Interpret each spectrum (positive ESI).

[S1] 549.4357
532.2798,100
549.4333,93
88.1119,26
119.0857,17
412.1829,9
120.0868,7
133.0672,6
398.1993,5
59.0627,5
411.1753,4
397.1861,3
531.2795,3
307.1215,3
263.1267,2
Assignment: By mass alone: 119.0857 C9H11+, 88.1119 C5H14N+. Observed at 3.0 min.

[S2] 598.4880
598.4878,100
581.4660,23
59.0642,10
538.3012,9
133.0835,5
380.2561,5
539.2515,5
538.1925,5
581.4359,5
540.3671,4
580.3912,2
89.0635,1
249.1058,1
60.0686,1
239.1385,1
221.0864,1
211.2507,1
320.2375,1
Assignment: Composition C31H68NO9+; not identified further. This scan alone may not settle the call. Observed at 3.0 min.

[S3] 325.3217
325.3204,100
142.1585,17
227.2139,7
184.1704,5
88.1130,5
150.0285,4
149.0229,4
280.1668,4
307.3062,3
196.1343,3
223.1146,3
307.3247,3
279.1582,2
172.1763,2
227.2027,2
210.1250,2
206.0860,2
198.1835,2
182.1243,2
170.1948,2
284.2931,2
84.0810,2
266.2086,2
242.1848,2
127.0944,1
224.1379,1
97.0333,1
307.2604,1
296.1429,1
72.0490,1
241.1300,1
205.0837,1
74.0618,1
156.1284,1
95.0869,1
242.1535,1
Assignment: Ion formula probably C20H41N2O+. Observed at 3.0 min.

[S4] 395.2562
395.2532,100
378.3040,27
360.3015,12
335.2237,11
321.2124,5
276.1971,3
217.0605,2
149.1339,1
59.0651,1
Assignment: Ion formula probably C21H40KO4+. This ion alone may not settle the call. Observed at 3.0 min.

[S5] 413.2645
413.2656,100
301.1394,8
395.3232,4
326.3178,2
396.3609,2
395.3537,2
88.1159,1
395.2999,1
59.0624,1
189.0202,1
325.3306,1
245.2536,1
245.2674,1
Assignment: [M+Na]+ of C24H38O4; a weak lead is Diisooctyl phthalate, CC(C)CCCCCOC(=O)c1ccccc1C(=O)OCCCCCC(C)C or something close to it. Observed at 3.0 min.

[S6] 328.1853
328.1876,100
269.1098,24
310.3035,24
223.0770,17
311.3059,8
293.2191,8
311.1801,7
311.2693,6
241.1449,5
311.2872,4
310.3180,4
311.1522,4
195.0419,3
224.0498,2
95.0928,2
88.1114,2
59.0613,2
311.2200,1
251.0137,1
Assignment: By mass alone: 88.1114 C5H14N+, 59.0613 C2H7N2+. Observed at 3.0 min.

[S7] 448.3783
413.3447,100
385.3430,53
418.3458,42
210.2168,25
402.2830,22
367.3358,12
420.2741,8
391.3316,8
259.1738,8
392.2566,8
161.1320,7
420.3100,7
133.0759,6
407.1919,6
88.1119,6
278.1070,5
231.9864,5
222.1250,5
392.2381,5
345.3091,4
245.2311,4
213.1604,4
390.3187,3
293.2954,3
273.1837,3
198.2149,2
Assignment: Composition C28H50NO3+; not identified further. Observed at 3.0 min.

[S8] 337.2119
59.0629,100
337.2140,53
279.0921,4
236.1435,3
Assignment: Ion formula probably C18H29N2O4+. Some main peaks are unassigned, so the spectrum may be mixed. Observed at 3.1 min.

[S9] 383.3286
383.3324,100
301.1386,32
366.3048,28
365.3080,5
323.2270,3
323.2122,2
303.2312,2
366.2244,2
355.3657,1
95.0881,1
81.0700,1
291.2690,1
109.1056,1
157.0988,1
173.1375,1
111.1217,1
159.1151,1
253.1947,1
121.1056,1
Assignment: Ion formula probably C27H43O+. This spectrum alone may not be enough to confirm it. Observed at 3.1 min.

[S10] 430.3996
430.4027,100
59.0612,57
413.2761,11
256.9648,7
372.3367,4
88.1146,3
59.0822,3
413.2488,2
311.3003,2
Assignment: By mass alone: 59.0612 C2H7N2+. Formula candidates: C24H52N3O3+ (44% of fragment height). Observed at 3.1 min.

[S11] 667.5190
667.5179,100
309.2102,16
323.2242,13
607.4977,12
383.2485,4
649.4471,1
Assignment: Losses from the precursor: C2H4O2 to 607.4977. Formula candidates: C36H77O6P2+ (94% of fragment height). Observed at 3.2 min.

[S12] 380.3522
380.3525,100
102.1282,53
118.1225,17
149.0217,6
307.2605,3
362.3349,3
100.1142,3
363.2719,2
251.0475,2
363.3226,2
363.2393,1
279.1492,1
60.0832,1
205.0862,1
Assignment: Ion formula probably C24H46NO2+. Observed at 3.3 min.
Annotated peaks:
- 380.3525: C24H46NO2+ precursor
- 118.1225: C6H16NO+
- 102.1282: C6H16N+

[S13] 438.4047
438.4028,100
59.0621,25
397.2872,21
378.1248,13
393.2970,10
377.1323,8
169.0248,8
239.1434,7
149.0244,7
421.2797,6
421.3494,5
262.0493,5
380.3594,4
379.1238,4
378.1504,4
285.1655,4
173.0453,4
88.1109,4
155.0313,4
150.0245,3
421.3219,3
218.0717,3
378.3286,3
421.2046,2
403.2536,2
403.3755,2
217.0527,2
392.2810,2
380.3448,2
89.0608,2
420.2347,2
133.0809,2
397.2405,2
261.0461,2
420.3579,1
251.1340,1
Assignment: By mass alone: 89.0608 C4H9O2+, 88.1109 C5H14N+. Observed at 3.3 min.

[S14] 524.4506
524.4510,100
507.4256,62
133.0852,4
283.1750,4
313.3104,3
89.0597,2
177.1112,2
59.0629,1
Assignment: [M+NH4]+ of C28H58O7; a weak lead is CCCCCCCCCCCCCCCCOCCOCCOCCOCCOCCOCCO or something close to it. Class: Organooxygen compounds. Observed at 3.5 min.
Ranked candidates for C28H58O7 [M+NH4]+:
- CCCCCCCCCCCCCCCCOCCOCCOCCOCCOCCOCCO (0.55)
- none of these (0.45)
Annotated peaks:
- 524.4510: C28H62NO7+ precursor
- 507.4256: C28H59O7+ (loss of NH3)
- 283.1750: C12H27O7+

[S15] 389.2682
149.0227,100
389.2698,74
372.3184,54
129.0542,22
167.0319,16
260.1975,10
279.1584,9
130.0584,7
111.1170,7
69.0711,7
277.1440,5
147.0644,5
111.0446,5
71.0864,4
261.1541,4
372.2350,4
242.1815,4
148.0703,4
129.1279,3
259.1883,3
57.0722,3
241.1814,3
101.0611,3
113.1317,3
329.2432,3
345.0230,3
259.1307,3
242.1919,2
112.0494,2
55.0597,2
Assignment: [M+H]+ of C24H36O4; a weak lead is 2-O-(2-cyclohexylethyl) 1-O-octyl benzene-1,2-dicarboxylate, CCCCCCCCOC(=O)c1ccccc1C(=O)OCCC1CCCCC1 or something close to it. Class: Benzene and substituted derivatives. Observed at 3.5 min.
Ranked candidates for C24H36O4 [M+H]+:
- 2-O-(2-cyclohexylethyl) 1-O-octyl benzene-1,2-dicarboxylate, CCCCCCCCOC(=O)c1ccccc1C(=O)OCCC1CCCCC1 (0.14)
- 2-[(E)-hexadec-7-enoxy]carbonylbenzoic acid, CCCCCCCCC=CCCCCCCOC(=O)c1ccccc1C(=O)O (0.11)
- none of these (0.75)
Annotated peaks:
- 389.2698: C24H37O4+ precursor
- 279.1584: C16H23O4+
- 277.1440: C16H21O4+
- 149.0227: C8H5O3+
- 147.0644: C6H11O4+
- 129.0542: C6H9O3+
- 111.1170: C8H15+
- 111.0446: C6H7O2+
- 71.0864: C5H11+

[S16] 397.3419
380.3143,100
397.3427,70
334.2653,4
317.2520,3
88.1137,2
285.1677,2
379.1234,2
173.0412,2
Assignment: Losses from the precursor: NH3 to 380.3143. Formula candidates: C23H45N2O3+ (44% of fragment height). The first would be C23H44N2O3 as [M+H]+. Observed at 3.5 min.

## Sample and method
Organism: Homo sapiens
Genotype: PPP1R3B knockdown (shRNA 2640)
Method: positive mode QTOF lipidomics
Strain: HuH-7 Lok
Material: cultured hepatoma cells
Medium: delipidated serum DMEM
Treatment: oleic acid 200 uM
Time: 24 h
Project: Metabolomics Workbench ST000678 - GNPS - Functional genomics study on Non Alcoholic fatty liver disease (NAFLD)
